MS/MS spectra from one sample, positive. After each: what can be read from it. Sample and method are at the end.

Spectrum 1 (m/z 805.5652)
1. 184.0170 = 19
2. 231.0587 = 22
3. 339.2398 = 14
4. 385.3459 = 13 [C27H45O+]
5. 386.2917 = 21
6. 387.3019 = 14
7. 418.3259 = 14
8. 419.3663 = 21 [C31H47+]
9. 420.2050 = 21
10. 421.3377 = 14
11. 524.4393 = 10 [C28H63NO5P+]
12. 525.2787 = 40 [C24H46O10P+]
13. 575.5666 = 34
14. 606.5361 = 11
15. 619.6896 = 12
16. 620.5410 = 57 [C35H74NO7+ (C7H8NO3P lost)]
17. 621.6617 = 8
18. 632.6591 = 12
19. 633.6723 = 8
20. 650.5946 = 14
21. 651.6093 = 15
22. 664.6169 = 7
23. 707.5918 = 11 [C42H79N2O6+ (H3PO4 lost)]
24. 745.5287 = 17
25. 769.6539 = 12
26. 786.6150 = 60
27. 787.5818 = 100
28. 788.5880 = 8
Interpretation: Best ion formula, uncertain: C42H82N2O10P+. This scan alone may not settle the call. Confidence 0.77. Elutes at 2313 s.

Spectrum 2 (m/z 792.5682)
1. 93.0694 = 8 [C7H9+]
2. 95.0851 = 44 [C7H11+]
3. 97.1007 = 11 [C7H13+]
4. 107.0850 = 7 [C8H11+]
5. 109.1006 = 27 [C8H13+]
6. 111.1164 = 4
7. 119.0847 = 4
8. 121.1004 = 14 [C9H13+]
9. 123.1161 = 19 [C9H15+]
10. 133.1004 = 5 [C10H13+]
11. 135.1160 = 10 [C10H15+]
12. 137.1317 = 9 [C10H17+]
13. 147.1156 = 4
14. 149.1315 = 6 [C11H17+]
15. 151.1471 = 5 [C11H19+]
16. 155.0098 = 3
17. 161.1313 = 5 [C12H17+]
18. 163.1469 = 4 [C12H19+]
19. 175.1471 = 3
20. 184.0721 = 11 [C5H15NO4P+]
21. 198.9729 = 31
22. 239.2355 = 9 [C16H31O+]
23. 263.2353 = 11 [C18H31O+]
24. 311.2563 = 4
25. 313.2719 = 23 [C19H37O3+]
26. 337.2717 = 17 [C21H37O3+]
27. 339.2874 = 4
28. 575.4996 = 100 [C37H67O4+]
Interpretation: Best ion formula, uncertain: C42H83NO10P+. Confidence 0.62. Elutes at 2308 s.

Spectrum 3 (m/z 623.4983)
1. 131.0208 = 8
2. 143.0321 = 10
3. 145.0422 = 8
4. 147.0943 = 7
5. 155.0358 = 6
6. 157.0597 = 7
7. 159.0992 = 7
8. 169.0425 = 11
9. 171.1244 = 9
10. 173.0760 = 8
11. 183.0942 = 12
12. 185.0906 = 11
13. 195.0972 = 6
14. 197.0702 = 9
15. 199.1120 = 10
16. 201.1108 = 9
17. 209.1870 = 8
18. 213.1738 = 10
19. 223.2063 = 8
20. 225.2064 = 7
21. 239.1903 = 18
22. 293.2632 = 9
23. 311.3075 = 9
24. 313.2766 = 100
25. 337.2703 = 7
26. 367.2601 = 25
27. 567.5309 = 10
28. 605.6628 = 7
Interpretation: Composition C41H67O4+; not identified further. This scan alone may not settle the call. Elutes at 2308 s.

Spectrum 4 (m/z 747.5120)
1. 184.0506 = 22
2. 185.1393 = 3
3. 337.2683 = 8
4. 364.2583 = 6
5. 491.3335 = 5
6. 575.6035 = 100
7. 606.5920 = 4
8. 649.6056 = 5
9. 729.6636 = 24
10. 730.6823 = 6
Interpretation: Best ion formula, uncertain: C40H76O10P+. Some main peaks are unassigned, so the spectrum may be mixed. Elutes at 2311 s.

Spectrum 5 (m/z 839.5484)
1. 91.0538 = 31 [C7H7+]
2. 93.0694 = 16 [C7H9+]
3. 95.0851 = 33 [C7H11+]
4. 97.1007 = 7 [C7H13+]
5. 105.0691 = 18 [C8H9+]
6. 107.0846 = 11 [C8H11+]
7. 109.1006 = 19 [C8H13+]
8. 111.1164 = 4 [C8H15+]
9. 117.0692 = 14 [C9H9+]
10. 119.0845 = 22 [C9H11+]
11. 121.1004 = 12 [C9H13+]
12. 123.1161 = 11 [C9H15+]
13. 124.9992 = 6 [C2H6O4P+]
14. 131.0846 = 19 [C10H11+]
15. 133.1002 = 12 [C10H13+]
16. 137.1324 = 3
17. 145.1000 = 11 [C11H13+]
18. 147.1156 = 7 [C11H15+]
19. 155.0087 = 7
20. 159.1158 = 7 [C12H15+]
21. 184.0718 = 100 [C5H15NO4P+]
22. 198.9729 = 25
23. 239.2342 = 4
24. 313.2712 = 22 [C19H37O3+]
25. 341.3030 = 10 [C21H41O3+]
26. 354.2967 = 4
27. 623.4998 = 29
28. 655.5632 = 13
Interpretation: Likely the lipid PS 39:6 (C45H76NO10P, [M+NH4]+). Confidence 0.76. Elutes at 2282 s.

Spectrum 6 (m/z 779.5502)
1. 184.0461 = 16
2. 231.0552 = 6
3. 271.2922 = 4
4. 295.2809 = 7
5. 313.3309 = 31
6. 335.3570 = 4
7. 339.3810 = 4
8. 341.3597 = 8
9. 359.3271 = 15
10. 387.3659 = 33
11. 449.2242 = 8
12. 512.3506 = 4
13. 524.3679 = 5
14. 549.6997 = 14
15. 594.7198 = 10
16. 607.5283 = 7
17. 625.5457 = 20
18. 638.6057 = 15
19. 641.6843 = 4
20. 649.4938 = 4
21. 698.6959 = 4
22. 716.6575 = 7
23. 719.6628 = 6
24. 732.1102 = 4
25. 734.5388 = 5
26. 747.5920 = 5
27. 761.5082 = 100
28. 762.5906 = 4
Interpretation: Best ion formula, uncertain: C40H80N2O10P+. This scan alone may not settle the call. Elutes at 2291 s.

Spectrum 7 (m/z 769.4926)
1. 194.9551 = 38
2. 575.5521 = 35
3. 597.5553 = 100
4. 615.5302 = 6 [C38H72NaO4+ (C2H3O6P lost)]
Interpretation: Likely formula C40H75O10P ([M+Na]+, ion C40H75NaO10P+). Class: Glycerophospholipids. This scan alone may not settle the call. Confidence 0.87. Elutes at 2323 s.

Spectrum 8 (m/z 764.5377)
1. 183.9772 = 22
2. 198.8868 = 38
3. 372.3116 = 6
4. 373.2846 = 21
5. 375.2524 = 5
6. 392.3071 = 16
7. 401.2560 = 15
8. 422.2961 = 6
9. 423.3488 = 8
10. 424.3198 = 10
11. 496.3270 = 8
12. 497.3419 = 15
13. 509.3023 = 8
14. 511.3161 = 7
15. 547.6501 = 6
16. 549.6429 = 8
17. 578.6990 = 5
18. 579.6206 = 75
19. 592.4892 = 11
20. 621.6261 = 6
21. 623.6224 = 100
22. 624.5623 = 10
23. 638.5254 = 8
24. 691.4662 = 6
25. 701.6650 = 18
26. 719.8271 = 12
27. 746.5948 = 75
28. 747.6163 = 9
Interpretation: Best ion formula, uncertain: C40H79NO10P+. This scan alone may not settle the call. Some main peaks are unassigned, so the spectrum may be mixed. Elutes at 2284 s.

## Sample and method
Source: Mus musculus
Mass spectrometer: LTQ Orbitrap Velos Pro
Run details: material: lung; method: lipidomics LC-MS/MS positive mode, LTQ Orbitrap Velos Pro; time: 7 days
Title: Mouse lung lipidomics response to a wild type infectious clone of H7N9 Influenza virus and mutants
Keywords: omics, lipidomics, H7N9
Accession: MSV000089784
